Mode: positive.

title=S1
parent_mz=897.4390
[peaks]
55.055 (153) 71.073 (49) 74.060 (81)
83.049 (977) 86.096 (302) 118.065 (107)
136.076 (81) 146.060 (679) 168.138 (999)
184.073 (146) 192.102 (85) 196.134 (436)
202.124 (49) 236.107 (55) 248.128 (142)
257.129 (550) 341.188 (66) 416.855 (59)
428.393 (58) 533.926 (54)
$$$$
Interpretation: By mass alone: 168.138 C10H18NO+, 86.096 C5H12N+, 83.049 C5H7O+. Observed at 5.3 min.

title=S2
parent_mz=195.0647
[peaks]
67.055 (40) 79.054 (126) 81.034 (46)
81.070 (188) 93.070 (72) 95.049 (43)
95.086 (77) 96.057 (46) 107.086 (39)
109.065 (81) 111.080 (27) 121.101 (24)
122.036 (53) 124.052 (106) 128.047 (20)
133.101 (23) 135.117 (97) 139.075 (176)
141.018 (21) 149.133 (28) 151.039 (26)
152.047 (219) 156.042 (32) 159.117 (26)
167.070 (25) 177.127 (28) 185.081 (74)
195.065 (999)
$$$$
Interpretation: Neutral losses: CO to 167.070, C3H2O3 to 109.065. Fragments: 139.075 C8H11O2+, 81.070 C6H9+, 79.054 C6H7+. [M+H-H2O]+ of C10H12O5; best candidate, uncertain: 3,4,5-Trimethoxybenzoic acid, COc1cc(C(=O)O)cc(OC)c1OC. Observed at 5.4 min.
Candidates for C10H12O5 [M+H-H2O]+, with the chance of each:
- 3,4,5-Trimethoxybenzoic acid, COc1cc(C(=O)O)cc(OC)c1OC (51%)
- something else (49%)

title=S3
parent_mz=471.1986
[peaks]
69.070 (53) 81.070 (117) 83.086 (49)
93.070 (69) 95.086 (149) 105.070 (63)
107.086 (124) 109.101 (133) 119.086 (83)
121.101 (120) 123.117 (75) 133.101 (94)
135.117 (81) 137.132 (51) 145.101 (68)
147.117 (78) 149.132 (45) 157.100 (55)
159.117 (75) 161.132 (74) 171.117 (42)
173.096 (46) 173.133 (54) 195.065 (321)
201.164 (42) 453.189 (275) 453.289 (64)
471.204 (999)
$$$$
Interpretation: Neutral losses: H2O to 453.189. Candidate ion formulas, none certain: C19H36O11P+ 0.55; C24H32NaO8+ 0.23. Top candidate: [M+H]+ of C19H35O11P. Under C19H36O11P+: fragments: 453.189 C19H34O10P+, 195.065 C10H11O4+. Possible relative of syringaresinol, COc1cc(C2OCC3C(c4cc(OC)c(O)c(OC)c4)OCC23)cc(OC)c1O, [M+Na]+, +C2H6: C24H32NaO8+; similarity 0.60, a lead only. Observed at 5.4 min.

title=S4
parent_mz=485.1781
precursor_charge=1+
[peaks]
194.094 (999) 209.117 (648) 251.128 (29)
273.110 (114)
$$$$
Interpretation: Candidate ion formulas, none certain: C24H30NaO9+ 0.66. Top candidate: [M+Na]+ of C24H30O9. Under C24H30NaO9+: peaks explained: 273.110 C14H18NaO4+, 209.117 C12H17O3+. Observed at 5.4 min.

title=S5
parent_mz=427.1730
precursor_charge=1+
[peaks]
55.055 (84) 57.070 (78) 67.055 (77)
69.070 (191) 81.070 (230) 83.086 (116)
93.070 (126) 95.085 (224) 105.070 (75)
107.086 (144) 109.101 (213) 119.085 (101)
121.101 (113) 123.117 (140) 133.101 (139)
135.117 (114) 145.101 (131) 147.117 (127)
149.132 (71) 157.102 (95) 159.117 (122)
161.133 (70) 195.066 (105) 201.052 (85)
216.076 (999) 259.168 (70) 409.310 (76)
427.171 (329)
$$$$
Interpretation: Fragment formulas: 123.117 C9H15+, 109.101 C8H13+, 107.086 C8H11+, 95.085 C7H11+, 81.070 C6H9+, 69.070 C5H9+. Tentative composition C22H28NaO7+. Observed at 5.5 min.

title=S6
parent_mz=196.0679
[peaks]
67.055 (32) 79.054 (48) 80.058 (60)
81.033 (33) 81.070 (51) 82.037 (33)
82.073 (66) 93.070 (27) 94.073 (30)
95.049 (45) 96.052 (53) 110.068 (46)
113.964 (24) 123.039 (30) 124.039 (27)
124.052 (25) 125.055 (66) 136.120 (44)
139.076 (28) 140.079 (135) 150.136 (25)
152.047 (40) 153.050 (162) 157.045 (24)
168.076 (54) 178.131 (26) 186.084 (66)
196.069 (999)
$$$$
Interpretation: Neutral losses: C3H2O3 to 110.068. Tentative composition C10H11O4+. What was isolated is the M+1 isotope of that ion. Observed at 5.6 min.

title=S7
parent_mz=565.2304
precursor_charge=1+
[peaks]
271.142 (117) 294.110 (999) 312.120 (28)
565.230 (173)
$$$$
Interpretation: Tentative composition C32H34N2NaO6+. This ion alone may not settle the call. Observed at 5.7 min.

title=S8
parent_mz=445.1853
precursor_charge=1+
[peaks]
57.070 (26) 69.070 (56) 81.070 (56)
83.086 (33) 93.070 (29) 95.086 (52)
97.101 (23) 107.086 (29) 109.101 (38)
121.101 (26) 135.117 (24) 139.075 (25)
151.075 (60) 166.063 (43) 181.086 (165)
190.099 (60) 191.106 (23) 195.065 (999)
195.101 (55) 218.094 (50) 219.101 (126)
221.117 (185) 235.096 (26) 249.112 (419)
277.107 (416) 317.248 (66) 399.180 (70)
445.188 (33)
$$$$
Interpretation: Fragment formulas: 277.107 C15H17O5+, 249.112 C14H17O4+, 221.117 C13H17O3+, 195.065 C10H11O4+. Tentative composition C24H29O8+. Observed at 5.7 min.

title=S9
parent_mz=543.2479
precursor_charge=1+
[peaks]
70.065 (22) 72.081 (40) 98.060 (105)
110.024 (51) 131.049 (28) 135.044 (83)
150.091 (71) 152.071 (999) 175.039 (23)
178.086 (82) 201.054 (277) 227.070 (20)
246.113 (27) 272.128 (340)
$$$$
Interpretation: Assigned ions: 272.128 C16H18NO3+, 201.054 C12H9O3+, 178.086 C10H12NO2+, 152.071 C8H10NO2+, 135.044 C8H7O2+, 98.060 C5H8NO+. Tentative composition C32H35N2O6+. Observed at 5.8 min.
Candidates, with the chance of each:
- Piperyline, O=C(C=CC=Cc1ccc2c(c1)OCO2)N1CCCC1 as [2M+H]+ (18%)
- O=C(C1C(C=Cc2ccc3c(c2)OCO3)C(C=Cc2ccc3c(c2)OCO3)C1C(=O)N1CCCC1)N1CCCC1 as [M+H]+ (in silico) (11%)
- O=C(C=CC1C(C=Cc2ccc3c(c2)OCO3)C(C(=O)N2CCCC2)C1c1ccc2c(c1)OCO2)N1CCCC1 as [M+H]+ (in silico) (3%)
- something else (68%)

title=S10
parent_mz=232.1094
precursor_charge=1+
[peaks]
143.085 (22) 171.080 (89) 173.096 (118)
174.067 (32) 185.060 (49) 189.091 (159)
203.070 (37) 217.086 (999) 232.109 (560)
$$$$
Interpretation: Probably not a sample metabolite as such: calcium adduct ion, CaC8H20N2O3+. Observed at 6.0 min.

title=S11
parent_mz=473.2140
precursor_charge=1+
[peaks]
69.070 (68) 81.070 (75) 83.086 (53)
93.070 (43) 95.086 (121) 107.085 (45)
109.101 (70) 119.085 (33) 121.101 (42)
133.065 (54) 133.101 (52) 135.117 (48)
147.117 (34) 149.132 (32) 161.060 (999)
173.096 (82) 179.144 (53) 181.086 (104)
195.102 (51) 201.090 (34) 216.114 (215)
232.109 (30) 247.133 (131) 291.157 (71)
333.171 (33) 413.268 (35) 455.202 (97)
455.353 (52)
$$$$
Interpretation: Tentative composition C24H34NaO8+. This ion alone may not settle the call. Observed at 6.0 min.

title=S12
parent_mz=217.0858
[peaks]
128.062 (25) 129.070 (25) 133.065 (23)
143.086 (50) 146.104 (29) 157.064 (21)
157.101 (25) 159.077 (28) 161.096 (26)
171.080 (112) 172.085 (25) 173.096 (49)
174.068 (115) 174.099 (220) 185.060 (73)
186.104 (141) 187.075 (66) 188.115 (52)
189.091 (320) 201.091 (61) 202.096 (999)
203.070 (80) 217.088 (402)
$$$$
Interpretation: Neutral losses: CO to 189.091, CH2O2 to 171.080. Fragments: 203.070 C12H11O3+, 189.091 C12H13O2+, 185.060 C12H9O2+, 171.080 C12H11O+. Tentative composition C13H13O3+. Observed at 6.0 min.

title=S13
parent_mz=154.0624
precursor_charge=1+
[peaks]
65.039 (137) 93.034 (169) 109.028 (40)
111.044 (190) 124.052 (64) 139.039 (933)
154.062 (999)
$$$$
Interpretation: By mass alone: 139.039 C7H7O3+, 111.044 C6H7O2+, 93.034 C6H5O+. Candidate ion formulas, none certain: C4H13NO3P+ 0.26. Observed at 6.0 min.

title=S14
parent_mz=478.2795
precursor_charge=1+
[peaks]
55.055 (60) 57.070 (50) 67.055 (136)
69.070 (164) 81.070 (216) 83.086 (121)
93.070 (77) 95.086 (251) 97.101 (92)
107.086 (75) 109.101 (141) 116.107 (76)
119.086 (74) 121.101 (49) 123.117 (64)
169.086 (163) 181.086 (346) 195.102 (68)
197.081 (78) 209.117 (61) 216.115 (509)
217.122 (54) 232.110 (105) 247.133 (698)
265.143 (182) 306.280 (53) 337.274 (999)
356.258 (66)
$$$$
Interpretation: Fragment formulas: 337.274 C21H37O3+, 265.143 C15H21O4+, 247.133 C15H19O3+, 181.086 C10H13O3+, 95.086 C7H11+, 81.070 C6H9+. Tentative composition C26H40NO7+. Observed at 6.1 min.

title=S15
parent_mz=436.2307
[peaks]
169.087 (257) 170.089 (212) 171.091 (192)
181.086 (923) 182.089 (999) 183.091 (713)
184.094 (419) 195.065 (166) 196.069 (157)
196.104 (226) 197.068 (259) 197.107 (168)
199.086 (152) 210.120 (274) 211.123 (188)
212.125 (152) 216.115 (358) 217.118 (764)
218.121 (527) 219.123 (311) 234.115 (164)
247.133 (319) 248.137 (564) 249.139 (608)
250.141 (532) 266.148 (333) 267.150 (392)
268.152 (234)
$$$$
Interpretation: No confident match or formula. Observed at 6.1 min.

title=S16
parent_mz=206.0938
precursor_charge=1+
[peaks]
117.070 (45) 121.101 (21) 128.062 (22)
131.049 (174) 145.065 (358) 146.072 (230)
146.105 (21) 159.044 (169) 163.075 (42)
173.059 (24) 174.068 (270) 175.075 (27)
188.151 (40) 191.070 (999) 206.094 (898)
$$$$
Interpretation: Neutral losses: CH4O to 174.068, C2H4O2 to 146.072. Observed at 6.1 min.

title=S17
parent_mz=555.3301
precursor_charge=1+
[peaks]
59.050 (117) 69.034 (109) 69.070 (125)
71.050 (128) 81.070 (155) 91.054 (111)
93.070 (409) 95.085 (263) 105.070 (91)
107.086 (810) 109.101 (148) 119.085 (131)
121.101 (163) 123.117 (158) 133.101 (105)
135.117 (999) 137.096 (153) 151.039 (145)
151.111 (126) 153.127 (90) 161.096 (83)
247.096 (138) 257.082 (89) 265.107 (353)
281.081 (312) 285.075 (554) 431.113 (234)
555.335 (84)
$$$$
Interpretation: By mass alone: 107.086 C8H11+, 95.085 C7H11+, 93.070 C7H9+. Candidate ion formulas, none certain: C33H47O7+ 0.17. Observed at 6.1 min.

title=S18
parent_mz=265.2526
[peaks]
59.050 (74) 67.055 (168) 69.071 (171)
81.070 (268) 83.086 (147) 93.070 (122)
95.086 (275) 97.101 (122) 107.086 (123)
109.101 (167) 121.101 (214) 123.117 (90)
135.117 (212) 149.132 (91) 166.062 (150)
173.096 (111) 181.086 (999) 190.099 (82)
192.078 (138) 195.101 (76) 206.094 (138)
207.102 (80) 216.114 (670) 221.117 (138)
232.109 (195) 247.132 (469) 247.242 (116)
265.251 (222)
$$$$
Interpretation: Neutral losses: H2O to 247.242. Fragment formulas: 109.101 C8H13+, 107.086 C8H11+, 95.086 C7H11+, 93.070 C7H9+, 83.086 C6H11+, 81.070 C6H9+. The ion is C18H33O+. Much of the strong signal is not assigned to this ion. Observed at 6.2 min.

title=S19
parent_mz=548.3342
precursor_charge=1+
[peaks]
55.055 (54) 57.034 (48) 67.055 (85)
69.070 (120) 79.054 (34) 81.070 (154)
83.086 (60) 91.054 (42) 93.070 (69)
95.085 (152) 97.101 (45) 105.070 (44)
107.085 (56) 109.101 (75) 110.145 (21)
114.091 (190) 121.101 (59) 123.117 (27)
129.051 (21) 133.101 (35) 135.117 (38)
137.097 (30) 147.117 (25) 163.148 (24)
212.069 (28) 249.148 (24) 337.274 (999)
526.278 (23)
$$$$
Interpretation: Assigned ions: 337.274 C21H37O3+, 114.091 C6H12NO+, 95.085 C7H11+, 81.070 C6H9+, 69.070 C5H9+, 67.055 C5H7+. Ion C27H51NO8P+, likely [M+H]+ of C27H50NO8P; structure open. Observed at 6.2 min.
Candidates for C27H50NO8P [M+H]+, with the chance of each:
- CCCCCC=CCC=CCCCCCCCC(=O)OCC(O)COP(=O)(O)OCCNC(=O)CCC (47%)
- something else (53%)

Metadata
Source given for the study: environmental samples
Acquired on: Q Exactive
Run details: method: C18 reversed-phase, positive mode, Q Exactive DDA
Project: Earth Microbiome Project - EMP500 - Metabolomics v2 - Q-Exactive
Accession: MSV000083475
